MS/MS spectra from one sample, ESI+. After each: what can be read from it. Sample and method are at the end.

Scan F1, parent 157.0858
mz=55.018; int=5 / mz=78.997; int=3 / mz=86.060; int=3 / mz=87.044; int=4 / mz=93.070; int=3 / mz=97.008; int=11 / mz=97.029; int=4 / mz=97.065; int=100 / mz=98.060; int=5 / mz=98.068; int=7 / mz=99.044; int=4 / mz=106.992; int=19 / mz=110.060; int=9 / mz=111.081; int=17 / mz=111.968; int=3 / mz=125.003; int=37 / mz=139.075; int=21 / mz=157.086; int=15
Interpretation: C8H13O3+; most likely C8H12O3 as [M+H]+. No structure assigned. tR 52 s.
Chance of each structure for C8H12O3 [M+H]+: 6-(2-oxopropyl)oxan-2-one, CC(=O)CC1CCCC(=O)O1, p=0.14; 5-butanoyloxolan-2-one, CCCC(=O)C1CCC(=O)O1, p=0.08; 3-(3-oxobutyl)oxolan-2-one, CC(=O)CCC1CCOC1=O, p=0.04; not listed, p=0.74
Fragment ions: m/z 55.018 C3H3O+ (C5H10O2 lost); m/z 87.044 C4H7O2+ (C4H6O lost); m/z 97.065 C6H9O+ (C2H4O2 lost); m/z 99.044 C5H7O2+ (C3H6O lost); m/z 111.081 C7H11O+ (CH2O2 lost); m/z 139.075 C8H11O2+ (H2O lost); m/z 157.086 C8H13O3+ precursor

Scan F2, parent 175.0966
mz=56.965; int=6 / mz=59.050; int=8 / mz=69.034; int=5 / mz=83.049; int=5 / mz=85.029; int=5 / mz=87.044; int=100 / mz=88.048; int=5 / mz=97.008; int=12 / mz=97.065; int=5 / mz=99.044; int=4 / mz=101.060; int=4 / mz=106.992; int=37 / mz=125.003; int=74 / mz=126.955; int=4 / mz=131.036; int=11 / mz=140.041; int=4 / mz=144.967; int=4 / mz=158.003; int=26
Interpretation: C8H15O4+; most likely C8H14O4 as [M+H]+. No structure assigned. Some main peaks are unassigned, so the spectrum may be mixed. tR 53 s.

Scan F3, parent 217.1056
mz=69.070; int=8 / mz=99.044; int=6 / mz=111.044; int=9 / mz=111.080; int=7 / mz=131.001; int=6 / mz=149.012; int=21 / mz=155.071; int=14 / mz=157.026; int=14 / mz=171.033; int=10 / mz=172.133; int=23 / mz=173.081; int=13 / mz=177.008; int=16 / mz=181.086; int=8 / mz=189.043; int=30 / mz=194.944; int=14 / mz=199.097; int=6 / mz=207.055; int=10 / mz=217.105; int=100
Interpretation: Tentative composition C9H14N4NaO+. This scan alone may not settle the call. tR 54 s.

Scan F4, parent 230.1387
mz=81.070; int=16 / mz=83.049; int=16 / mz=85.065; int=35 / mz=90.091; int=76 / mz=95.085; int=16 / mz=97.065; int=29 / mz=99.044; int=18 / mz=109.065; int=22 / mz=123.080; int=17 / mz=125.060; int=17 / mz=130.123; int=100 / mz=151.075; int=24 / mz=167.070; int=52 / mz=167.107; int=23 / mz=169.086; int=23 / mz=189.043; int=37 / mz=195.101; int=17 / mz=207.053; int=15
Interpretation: The ion is C11H20NO4+. This scan alone may not settle the call. tR 54 s.
Fragment ions: m/z 81.070 C6H9+ (C5H11NO4 lost); m/z 83.049 C5H7O+ (C6H13NO3 lost); m/z 85.065 C5H9O+ (C6H11NO3 lost); m/z 95.085 C7H11+ (C4H9NO4 lost); m/z 97.065 C6H9O+ (C5H11NO3 lost); m/z 99.044 C5H7O2+ (C6H13NO2 lost); m/z 109.065 C7H9O+ (C4H11NO3 lost); m/z 123.080 C8H11O+ (C3H9NO3 lost); m/z 125.060 C7H9O2+ (C4H11NO2 lost); m/z 151.075 C9H11O2+ (C2H9NO2 lost); m/z 167.070 C9H11O3+ (C2H9NO lost); m/z 167.107 C10H15O2+ (CH5NO2 lost); m/z 169.086 C9H13O3+ (C2H7NO lost); m/z 195.101 C11H15O3+ (H2O + NH3 lost)

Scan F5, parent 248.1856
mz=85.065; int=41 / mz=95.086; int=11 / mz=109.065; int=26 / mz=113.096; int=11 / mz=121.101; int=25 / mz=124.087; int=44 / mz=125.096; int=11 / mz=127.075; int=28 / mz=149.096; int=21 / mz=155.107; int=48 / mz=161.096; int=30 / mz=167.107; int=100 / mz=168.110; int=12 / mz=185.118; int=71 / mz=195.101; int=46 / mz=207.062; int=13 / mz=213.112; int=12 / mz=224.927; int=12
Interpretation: C12H26NO4+; most likely C12H22O4 as [M+NH4]+. No structure assigned. tR 54 s.
Fragment ions: m/z 85.065 C5H9O+ (C7H17NO3 lost); m/z 95.086 C7H11+ (C5H15NO4 lost); m/z 109.065 C7H9O+ (C5H17NO3 lost); m/z 113.096 C7H13O+ (C5H13NO3 lost); m/z 121.101 C9H13+ (C3H13NO4 lost); m/z 125.096 C8H13O+ (C4H13NO3 lost); m/z 127.075 C7H11O2+ (C5H15NO2 lost); m/z 149.096 C10H13O+ (C2H13NO3 lost); m/z 155.107 C9H15O2+ (C3H11NO2 lost); m/z 167.107 C10H15O2+ (C2H11NO2 lost); m/z 185.118 C10H17O3+ (C2H9NO lost)

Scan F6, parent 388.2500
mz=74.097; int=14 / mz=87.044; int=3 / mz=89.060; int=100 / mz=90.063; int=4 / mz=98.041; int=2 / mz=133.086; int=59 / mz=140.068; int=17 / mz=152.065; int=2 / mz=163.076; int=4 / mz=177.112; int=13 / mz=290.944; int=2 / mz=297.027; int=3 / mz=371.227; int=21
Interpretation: Likely Octaethylene glycol, OCCOCCOCCOCCOCCOCCOCCOCCO (C16H34O9, [M+NH4]+). Likely class: Organooxygen compounds. tR 55 s.
Chance of each structure for C16H34O9 [M+NH4]+: Octaethylene glycol, OCCOCCOCCOCCOCCOCCOCCOCCO, p=0.78; not listed, p=0.22
Fragment ions: m/z 89.060 C4H9O2+; m/z 133.086 C6H13O3+; m/z 163.076 C10H11O2+; m/z 177.112 C8H17O4+; m/z 371.227 C16H35O9+ (NH3 lost)

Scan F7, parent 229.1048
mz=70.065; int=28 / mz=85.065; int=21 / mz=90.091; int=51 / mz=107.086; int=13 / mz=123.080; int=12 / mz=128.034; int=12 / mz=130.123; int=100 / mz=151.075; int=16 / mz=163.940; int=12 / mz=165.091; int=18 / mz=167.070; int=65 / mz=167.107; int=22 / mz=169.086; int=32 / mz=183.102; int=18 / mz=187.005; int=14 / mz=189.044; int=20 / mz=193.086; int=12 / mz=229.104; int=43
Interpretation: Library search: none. No formula scored well. Fragments with one fitting formula: 90.091 C4H12NO+, 70.065 C4H8N+. tR 55 s.

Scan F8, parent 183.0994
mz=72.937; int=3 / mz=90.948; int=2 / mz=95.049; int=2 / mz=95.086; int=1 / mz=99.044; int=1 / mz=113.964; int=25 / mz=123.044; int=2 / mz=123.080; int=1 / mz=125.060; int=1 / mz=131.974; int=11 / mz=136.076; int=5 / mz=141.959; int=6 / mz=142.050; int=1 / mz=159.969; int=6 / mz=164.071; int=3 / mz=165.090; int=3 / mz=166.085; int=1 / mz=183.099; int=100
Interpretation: The ion is C6H11N6O+. This scan alone may not settle the call. tR 56 s.

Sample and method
Species: Homo sapiens
Instrument: Q Exactive
Run details: method: C18 reverse phase, positive ESI, Q Exactive; material: feces; extract: ethanol-water (9:1); time: day 6
